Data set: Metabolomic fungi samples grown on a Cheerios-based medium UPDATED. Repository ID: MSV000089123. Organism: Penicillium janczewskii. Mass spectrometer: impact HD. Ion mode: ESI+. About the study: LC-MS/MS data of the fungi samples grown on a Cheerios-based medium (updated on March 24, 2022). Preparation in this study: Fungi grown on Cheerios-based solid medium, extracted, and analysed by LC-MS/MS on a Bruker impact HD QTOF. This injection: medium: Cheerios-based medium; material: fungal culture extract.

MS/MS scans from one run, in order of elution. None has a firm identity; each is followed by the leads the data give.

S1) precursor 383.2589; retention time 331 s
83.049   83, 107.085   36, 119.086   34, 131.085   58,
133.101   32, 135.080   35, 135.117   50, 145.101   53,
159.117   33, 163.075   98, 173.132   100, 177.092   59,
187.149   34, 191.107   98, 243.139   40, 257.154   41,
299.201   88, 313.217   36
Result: Tentative composition C25H35O3+. A better scan would help confirm this.
Assigned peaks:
299.201 C20H27O2+ (C5H8O lost)
257.154 C17H21O2+
191.107 C12H15O2+
187.149 C14H19+
177.092 C11H13O2+
173.132 C13H17+
163.075 C10H11O2+
159.117 C12H15+
145.101 C11H13+
135.117 C10H15+
135.080 C9H11O+
133.101 C10H13+
131.085 C10H11+
119.086 C9H11+
107.085 C8H11+
83.049 C5H7O+

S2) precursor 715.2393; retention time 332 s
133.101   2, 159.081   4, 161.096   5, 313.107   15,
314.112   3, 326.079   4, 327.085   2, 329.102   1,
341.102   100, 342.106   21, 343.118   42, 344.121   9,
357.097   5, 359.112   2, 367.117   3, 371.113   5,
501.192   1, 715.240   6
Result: Tentative formulas, best first: C27H43N2O20+ (score 0.20, explains 100%). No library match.

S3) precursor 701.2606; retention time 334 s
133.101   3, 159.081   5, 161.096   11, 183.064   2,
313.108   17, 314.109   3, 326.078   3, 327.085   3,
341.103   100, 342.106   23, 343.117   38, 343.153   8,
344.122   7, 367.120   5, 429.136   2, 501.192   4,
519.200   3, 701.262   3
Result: Tentative formulas, best first: C27H45N2O19+ (score 0.20, explains 98%). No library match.

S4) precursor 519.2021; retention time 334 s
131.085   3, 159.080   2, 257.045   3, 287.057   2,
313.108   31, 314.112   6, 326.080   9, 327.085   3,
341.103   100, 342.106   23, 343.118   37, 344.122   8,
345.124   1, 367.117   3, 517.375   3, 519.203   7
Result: Tentative composition C30H31O8+.

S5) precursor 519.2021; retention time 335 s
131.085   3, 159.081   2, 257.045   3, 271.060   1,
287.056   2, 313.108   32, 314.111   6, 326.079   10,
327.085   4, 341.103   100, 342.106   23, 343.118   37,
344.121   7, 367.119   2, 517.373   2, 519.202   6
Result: Tentative composition C30H31O8+.
Assigned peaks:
519.202 C30H31O8+ precursor
343.118 C19H19O6+
341.103 C19H17O6+
326.079 C18H14O6+•
313.108 C18H17O5+

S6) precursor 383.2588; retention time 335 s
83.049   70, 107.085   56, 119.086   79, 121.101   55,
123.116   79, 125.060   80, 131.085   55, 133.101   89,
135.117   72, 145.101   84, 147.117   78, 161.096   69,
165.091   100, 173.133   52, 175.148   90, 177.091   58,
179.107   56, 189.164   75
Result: Tentative composition C25H35O3+. A better scan would help confirm this.
Assigned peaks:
189.164 C14H21+
179.107 C11H15O2+
177.091 C11H13O2+
175.148 C13H19+
173.133 C13H17+
165.091 C10H13O2+
161.096 C11H13O+
147.117 C11H15+
145.101 C11H13+
135.117 C10H15+
133.101 C10H13+
131.085 C10H11+
125.060 C7H9O2+
123.116 C9H15+
121.101 C9H13+
119.086 C9H11+
107.085 C8H11+
83.049 C5H7O+

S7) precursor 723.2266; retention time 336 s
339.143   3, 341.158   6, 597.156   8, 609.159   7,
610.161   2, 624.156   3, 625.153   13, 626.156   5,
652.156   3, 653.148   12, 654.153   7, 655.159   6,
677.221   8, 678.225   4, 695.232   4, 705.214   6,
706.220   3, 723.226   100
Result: Precursor loses H2O to 705.214, CH2O2 to 677.221. Tentative formulas, best first: C35H43BrF3N2O6+ (score 0.82, explains 100%); C43H36N2O7P+ (score 0.17, explains 100%). Top candidate: [M+H]+ of C35H42BrF3N2O6. Assuming C35H43BrF3N2O6+: peaks explained: 705.214 C35H41BrF3N2O5+, 695.232 C34H43BrF3N2O5+, 677.221 C34H41BrF3N2O4+, 655.159 C30H35BrF3N2O6+, 653.148 C30H33BrF3N2O6+, 609.159 C34H33BrF3O2+. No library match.

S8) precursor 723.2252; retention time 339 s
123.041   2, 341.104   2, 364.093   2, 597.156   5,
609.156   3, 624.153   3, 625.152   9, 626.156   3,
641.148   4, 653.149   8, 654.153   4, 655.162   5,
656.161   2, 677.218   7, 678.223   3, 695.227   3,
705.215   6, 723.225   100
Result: Precursor loses H2O to 705.215, CO to 695.227, CH2O2 to 677.218, C5H8 to 655.162. No formula scored well. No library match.

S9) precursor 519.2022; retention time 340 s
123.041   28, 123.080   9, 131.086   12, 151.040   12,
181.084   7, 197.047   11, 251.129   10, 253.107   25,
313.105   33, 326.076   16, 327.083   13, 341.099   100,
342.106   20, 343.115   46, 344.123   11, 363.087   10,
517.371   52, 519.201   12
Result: Tentative composition C30H31O8+. A better scan would help confirm this.

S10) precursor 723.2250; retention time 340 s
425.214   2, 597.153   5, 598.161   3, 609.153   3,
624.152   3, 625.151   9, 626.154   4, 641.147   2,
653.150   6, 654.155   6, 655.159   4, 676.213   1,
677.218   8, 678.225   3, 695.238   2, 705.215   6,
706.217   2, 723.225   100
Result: Precursor loses CH2O2 to 677.218, C5H8 to 655.159. No formula scored well. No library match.

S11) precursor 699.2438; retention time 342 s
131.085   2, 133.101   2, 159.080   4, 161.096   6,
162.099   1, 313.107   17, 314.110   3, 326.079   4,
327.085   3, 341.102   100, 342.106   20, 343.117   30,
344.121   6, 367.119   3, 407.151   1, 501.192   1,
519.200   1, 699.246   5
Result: Tentative formulas, best first: C25H44N2NaO19+ (score 0.70, explains 100%). Top candidate: [M+Na]+ of C25H44N2O19. Assuming C25H44N2NaO19+: fragments: 343.117 C19H19O6+, 341.102 C19H17O6+, 313.107 C18H17O5+, 161.096 C11H13O+. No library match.

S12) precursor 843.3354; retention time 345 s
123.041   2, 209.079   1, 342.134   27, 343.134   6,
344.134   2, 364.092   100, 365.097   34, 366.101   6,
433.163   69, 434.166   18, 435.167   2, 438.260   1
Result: Tentative composition C48H52NaO12+.

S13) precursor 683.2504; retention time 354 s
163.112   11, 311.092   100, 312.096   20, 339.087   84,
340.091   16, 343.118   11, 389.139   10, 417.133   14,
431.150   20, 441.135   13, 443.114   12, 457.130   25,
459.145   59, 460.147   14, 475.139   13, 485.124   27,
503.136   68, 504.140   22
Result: Tentative composition C39H39O11+.
Assigned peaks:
485.124 C28H21O8+
475.139 C27H23O8+
459.145 C27H23O7+
443.114 C26H19O7+
431.150 C26H23O6+
417.133 C25H21O6+
389.139 C24H21O5+
343.118 C19H19O6+
339.087 C19H15O6+
311.092 C18H15O5+
163.112 C11H15O+

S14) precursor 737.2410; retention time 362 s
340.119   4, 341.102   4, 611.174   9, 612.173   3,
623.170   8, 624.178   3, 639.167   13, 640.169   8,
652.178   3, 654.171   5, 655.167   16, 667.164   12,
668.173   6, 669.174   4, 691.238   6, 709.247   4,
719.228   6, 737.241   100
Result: Precursor loses H2O to 719.228. No formula scored well. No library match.

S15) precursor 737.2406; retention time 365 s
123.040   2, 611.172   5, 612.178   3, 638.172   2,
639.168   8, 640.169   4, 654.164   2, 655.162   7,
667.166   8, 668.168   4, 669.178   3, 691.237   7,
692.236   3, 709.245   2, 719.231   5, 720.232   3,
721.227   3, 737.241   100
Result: Precursor loses CO to 709.245, C5H8 to 669.178. No formula scored well. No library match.

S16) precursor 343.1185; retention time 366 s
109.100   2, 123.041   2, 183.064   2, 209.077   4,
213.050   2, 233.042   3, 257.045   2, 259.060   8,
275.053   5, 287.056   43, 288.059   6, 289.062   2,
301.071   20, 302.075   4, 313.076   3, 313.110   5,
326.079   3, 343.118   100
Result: Precursor loses C3H6 to 301.071, C4H8 to 287.056. No formula scored well. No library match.

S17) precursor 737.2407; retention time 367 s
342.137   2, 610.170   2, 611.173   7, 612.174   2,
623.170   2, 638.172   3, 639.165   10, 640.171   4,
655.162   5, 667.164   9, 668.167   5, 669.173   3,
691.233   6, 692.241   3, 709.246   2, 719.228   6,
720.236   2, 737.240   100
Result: Precursor loses H2O to 719.228, CO to 709.246, CH2O2 to 691.233. No formula scored well. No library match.

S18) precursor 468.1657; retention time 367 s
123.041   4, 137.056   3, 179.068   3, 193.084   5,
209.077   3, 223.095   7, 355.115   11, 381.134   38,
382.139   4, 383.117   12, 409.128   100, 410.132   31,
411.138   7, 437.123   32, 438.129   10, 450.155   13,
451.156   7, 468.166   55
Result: Precursor loses H2O to 450.155, CH5N to 437.123. No formula scored well. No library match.

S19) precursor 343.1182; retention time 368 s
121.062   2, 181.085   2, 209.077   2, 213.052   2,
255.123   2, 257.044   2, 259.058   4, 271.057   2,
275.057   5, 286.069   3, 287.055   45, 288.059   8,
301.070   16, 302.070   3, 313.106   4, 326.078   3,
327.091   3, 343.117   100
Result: Precursor loses C3H6 to 301.070, C4H8 to 287.055. No formula scored well. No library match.

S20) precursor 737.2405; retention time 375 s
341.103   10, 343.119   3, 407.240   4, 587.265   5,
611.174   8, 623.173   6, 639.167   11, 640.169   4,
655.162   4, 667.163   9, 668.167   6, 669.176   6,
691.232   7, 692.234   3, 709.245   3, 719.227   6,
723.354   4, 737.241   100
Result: Precursor loses H2O to 719.227, CO to 709.245, CH2O2 to 691.232, C5H8 to 669.176. No formula scored well. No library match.

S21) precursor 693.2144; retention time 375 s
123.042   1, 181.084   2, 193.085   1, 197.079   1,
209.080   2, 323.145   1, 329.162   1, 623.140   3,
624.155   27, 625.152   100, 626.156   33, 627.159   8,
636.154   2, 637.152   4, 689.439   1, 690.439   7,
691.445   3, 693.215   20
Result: Precursor loses C5H8 to 625.152. Tentative formulas, best first: C31H37N2O16+ (score 0.22, explains 74%). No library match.

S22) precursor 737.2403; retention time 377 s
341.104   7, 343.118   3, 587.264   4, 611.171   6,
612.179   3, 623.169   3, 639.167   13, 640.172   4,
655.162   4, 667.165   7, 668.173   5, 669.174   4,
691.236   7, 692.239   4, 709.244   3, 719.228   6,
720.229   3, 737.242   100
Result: Precursor loses H2O to 719.228, CO to 709.244, C5H8 to 669.174. Tentative formulas, best first: C33H41N2O17+ (score 0.72, explains 78%). Top candidate: [M+H]+ of C33H40N2O17. Assuming C33H41N2O17+: fragment formulas: 719.228 C33H39N2O16+, 709.244 C32H41N2O16+, 691.236 C32H39N2O15+, 669.174 C28H33N2O17+, 623.169 C27H31N2O15+, 611.171 C26H31N2O15+, 343.118 C19H19O6+. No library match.

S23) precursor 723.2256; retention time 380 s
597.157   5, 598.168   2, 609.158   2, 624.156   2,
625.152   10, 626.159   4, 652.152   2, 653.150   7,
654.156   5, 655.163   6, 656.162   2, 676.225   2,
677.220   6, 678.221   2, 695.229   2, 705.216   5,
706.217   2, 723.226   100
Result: Precursor loses CO to 695.229, CH2O2 to 677.220, C5H8 to 655.163. No formula scored well. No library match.

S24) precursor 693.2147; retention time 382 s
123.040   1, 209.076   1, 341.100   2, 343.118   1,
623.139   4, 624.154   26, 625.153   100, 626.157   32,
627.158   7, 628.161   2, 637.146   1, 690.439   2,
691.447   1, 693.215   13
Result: Tentative formulas, best first: C31H37N2O16+ (score 0.25, explains 80%). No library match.

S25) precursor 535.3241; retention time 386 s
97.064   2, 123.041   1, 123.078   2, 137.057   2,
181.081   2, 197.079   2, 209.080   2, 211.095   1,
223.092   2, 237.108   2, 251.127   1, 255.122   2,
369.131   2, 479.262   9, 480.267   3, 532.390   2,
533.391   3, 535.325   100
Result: Tentative composition C28H48NaO8+.
Assigned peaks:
535.325 C28H48NaO8+ precursor
479.262 C24H40NaO8+ (C4H8 lost)
255.122 C13H19O5+
251.127 C14H19O4+
237.108 C11H18NaO4+
211.095 C11H15O4+
209.080 C11H13O4+
137.057 C6H10NaO2+
123.078 C6H12NaO+
97.064 C6H9O+
